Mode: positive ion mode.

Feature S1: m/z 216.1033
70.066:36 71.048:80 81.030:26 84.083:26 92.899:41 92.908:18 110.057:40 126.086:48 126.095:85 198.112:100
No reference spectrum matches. No confident formula. Small ions: 70.066 C4H8N+. RT = 32.5 min

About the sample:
Source given for the study: vinegar
Mass spectrometer: Agilent 5977B,  TripleTOF5600
Sample metadata: material: commercial vinegar
Study: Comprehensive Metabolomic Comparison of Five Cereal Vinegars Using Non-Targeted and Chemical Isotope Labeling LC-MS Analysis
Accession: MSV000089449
